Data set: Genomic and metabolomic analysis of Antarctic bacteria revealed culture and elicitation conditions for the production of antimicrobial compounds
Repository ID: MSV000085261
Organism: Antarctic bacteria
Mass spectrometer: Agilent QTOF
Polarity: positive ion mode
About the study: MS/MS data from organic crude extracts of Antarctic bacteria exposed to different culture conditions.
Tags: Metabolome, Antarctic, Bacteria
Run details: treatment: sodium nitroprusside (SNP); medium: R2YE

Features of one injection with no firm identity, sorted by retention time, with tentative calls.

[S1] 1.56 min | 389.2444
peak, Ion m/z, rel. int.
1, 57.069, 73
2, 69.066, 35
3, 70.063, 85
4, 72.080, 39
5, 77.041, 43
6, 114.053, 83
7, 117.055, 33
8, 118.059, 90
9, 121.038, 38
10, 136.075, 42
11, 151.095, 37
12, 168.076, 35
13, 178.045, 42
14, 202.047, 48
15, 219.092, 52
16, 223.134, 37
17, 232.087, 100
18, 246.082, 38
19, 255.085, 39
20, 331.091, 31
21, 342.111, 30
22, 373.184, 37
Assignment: By mass alone: 72.080 C4H10N+, 57.069 C4H9+.

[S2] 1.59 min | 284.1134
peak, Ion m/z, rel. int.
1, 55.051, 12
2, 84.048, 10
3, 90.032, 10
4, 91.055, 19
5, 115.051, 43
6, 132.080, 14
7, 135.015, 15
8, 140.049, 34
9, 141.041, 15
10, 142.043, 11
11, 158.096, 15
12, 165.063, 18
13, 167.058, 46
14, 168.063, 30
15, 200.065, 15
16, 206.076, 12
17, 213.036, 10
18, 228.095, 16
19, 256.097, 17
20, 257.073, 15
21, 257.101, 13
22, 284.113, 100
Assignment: By mass alone: 158.096 C11H12N+.

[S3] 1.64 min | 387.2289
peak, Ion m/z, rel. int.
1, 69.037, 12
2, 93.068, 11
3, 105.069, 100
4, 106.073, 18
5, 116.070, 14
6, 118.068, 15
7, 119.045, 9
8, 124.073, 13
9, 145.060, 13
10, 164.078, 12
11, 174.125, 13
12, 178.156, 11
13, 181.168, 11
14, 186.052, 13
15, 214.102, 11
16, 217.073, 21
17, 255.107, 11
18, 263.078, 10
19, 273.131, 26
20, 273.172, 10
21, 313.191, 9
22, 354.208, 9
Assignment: By mass alone: 116.070 C5H10NO2+.

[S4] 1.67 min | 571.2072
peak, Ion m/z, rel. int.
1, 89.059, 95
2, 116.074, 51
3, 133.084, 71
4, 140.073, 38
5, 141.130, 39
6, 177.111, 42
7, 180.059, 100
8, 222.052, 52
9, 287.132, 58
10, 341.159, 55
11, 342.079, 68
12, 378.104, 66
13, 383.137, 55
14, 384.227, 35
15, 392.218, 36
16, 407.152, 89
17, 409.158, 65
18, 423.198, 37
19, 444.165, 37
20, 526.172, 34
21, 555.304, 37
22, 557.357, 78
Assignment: Neutral losses: C6H10O5 to 409.158. By mass alone: 89.059 C4H9O2+. Often a marker: 89.059 (polyethylene glycol unit); isomers are possible.

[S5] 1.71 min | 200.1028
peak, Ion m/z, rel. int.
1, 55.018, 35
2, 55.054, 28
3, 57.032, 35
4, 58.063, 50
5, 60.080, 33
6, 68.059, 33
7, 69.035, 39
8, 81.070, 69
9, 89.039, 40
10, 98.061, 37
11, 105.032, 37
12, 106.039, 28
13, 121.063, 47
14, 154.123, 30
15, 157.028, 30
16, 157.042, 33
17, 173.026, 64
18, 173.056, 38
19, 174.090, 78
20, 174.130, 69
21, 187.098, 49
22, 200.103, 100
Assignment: Best ion formula, uncertain: C11H15NNaO+. Another ion of the same compound would help confirm this.

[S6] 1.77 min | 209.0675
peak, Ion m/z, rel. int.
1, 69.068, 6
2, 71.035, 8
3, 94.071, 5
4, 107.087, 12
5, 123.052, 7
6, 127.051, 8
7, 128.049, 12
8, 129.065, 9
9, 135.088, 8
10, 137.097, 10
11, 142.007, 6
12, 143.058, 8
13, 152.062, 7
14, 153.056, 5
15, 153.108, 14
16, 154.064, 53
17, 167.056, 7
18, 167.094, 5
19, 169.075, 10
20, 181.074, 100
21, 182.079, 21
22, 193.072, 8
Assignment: Neutral losses: CO to 181.074. By mass alone: 128.049 C9H6N+, 69.068 C5H9+.

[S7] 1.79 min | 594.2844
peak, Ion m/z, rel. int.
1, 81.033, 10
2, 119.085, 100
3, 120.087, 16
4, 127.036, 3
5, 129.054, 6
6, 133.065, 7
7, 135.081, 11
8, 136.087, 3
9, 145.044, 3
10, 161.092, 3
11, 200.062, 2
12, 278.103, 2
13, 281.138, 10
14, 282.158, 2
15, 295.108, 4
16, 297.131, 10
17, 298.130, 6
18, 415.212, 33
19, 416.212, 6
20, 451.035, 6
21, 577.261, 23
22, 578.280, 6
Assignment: Neutral losses: NH3 to 577.261. By mass alone: 119.085 C9H11+.

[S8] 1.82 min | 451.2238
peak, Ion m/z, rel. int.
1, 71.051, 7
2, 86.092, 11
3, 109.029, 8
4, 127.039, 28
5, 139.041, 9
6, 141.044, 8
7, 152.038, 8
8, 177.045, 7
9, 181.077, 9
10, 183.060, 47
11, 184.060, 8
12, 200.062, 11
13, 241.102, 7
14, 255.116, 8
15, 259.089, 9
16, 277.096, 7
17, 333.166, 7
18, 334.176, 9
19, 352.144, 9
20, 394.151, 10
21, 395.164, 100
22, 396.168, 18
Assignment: Best ion formula, uncertain: C22H36NaO8+. Another ion of the same compound would help confirm this. Confidence 0.76.
Peak assignments: m/z 109.029 C6H5O2+ | m/z 127.039 C6H7O3+ | m/z 395.164 C18H28NaO8+ loss of C4H8

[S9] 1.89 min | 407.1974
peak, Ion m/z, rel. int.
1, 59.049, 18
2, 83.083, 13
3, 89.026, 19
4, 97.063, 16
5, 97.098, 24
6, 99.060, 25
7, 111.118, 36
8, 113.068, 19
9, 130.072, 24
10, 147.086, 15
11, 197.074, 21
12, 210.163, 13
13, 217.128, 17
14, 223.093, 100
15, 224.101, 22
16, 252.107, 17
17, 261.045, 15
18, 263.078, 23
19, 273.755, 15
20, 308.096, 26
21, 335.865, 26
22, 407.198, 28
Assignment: By mass alone: 111.118 C8H15+, 59.049 C3H7O+.

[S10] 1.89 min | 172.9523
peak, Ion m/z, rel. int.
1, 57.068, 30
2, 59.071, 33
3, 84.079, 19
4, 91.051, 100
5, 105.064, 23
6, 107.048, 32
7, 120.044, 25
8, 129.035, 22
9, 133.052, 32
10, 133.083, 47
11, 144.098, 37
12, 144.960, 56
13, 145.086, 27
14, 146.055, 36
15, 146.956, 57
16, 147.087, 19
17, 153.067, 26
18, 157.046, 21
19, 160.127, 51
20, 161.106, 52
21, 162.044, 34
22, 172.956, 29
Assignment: Unknown.

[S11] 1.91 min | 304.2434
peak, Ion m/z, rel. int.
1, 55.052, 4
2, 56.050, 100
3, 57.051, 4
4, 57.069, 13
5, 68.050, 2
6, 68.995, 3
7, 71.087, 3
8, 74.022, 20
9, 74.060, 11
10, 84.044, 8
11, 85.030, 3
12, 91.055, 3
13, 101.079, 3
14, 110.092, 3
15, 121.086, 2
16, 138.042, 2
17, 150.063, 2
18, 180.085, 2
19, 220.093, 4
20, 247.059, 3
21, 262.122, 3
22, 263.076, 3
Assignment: By mass alone: 74.060 C3H8NO+, 74.022 C2H4NO2+, 57.069 C4H9+, 56.050 C3H6N+.

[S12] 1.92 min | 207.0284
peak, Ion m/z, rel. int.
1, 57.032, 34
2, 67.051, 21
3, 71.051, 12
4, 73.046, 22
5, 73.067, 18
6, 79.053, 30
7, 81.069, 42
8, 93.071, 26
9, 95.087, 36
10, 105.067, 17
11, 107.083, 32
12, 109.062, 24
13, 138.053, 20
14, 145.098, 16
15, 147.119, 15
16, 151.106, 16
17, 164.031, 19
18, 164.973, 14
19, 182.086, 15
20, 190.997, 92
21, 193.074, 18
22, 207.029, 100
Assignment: Tentative formulas, best first: C11H11S2+ (28% of fragment height).

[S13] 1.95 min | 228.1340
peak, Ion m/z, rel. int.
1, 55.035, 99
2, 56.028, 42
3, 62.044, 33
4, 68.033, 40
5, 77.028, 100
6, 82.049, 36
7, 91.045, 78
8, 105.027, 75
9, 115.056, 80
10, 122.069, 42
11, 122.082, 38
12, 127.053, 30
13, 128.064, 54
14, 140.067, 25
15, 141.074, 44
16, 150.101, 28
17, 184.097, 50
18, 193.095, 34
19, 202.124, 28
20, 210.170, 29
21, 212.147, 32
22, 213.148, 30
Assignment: Best ion formula, uncertain: C13H19NNaO+. Another ion of the same compound would help confirm this. Some main peaks are unassigned, so the spectrum may be mixed.

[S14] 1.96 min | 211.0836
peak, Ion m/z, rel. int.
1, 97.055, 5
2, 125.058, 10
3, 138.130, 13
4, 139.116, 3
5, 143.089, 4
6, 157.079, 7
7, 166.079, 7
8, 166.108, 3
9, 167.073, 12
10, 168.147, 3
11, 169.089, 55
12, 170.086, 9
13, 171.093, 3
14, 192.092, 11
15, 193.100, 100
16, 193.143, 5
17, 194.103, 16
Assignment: Composition C13H11N2O+; not identified further. A better scan would help confirm this.

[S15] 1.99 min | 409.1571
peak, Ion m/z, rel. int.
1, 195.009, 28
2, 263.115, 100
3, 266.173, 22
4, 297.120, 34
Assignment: Best ion formula, uncertain: C22H26NaO6+. A better scan would help confirm this.

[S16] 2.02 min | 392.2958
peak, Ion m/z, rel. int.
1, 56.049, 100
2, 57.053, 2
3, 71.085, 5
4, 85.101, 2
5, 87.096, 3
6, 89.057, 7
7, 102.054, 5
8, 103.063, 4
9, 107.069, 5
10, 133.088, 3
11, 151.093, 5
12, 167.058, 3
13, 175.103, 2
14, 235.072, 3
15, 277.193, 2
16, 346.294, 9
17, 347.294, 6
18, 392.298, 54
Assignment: By mass alone: 102.054 C4H8NO2+, 71.085 C5H11+, 56.049 C3H6N+. Tentative formulas, best first: C20H42NO6+ (61% of fragment height).

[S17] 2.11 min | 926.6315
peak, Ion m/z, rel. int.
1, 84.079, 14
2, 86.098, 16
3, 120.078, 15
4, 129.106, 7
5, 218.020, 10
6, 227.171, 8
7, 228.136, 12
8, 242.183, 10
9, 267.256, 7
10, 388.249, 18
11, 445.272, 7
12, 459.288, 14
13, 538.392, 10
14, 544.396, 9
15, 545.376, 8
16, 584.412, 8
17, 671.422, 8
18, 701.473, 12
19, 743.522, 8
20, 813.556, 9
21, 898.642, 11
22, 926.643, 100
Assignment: Neutral losses: CO to 898.642. By mass alone: 84.079 C5H10N+. Often a marker: 84.079 (lysine or pipecolate immonium); isomers are possible.

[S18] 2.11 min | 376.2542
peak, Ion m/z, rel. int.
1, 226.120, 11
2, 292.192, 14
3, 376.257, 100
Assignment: Ion C21H34N3O3+, likely [M+H]+ of C21H33N3O3; structure open. A better scan would help confirm this. Confidence 0.71.
Peak assignments: m/z 226.120 C10H16N3O3+ loss of C11H18 | m/z 376.257 precursor
Possible structures for C21H33N3O3 [M+H]+ (probability): 34% CC(C)(C)C(=O)Nc1cc(NC(=O)C(C)(C)C)cc(NC(=O)C(C)(C)C)c1 | 66% none of these

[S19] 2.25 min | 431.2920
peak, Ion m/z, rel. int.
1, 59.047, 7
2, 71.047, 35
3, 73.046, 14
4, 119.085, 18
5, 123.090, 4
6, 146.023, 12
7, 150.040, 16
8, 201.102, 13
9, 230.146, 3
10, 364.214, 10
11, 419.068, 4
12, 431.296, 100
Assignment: Composition C21H44NaO7+; not identified further. Another ion of the same compound would help confirm this.

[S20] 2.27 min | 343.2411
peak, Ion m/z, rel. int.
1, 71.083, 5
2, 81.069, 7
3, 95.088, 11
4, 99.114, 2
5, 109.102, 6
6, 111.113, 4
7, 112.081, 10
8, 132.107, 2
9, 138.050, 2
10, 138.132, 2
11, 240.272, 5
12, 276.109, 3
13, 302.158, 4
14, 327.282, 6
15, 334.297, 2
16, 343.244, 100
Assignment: Composition C17H36NaO5+; not identified further. Another ion of the same compound would help confirm this.

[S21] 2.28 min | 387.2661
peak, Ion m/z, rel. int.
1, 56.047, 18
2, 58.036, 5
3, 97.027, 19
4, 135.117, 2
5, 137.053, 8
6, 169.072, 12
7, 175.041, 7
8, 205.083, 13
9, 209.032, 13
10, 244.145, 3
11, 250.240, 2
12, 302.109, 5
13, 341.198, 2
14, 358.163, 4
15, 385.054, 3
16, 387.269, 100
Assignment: Best ion formula, uncertain: C19H40NaO6+. Another ion of the same compound would help confirm this.

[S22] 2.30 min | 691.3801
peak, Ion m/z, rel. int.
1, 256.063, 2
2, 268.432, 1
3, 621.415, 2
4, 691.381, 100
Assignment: Best ion formula, uncertain: C32H60NaO14+. A better scan would help confirm this.
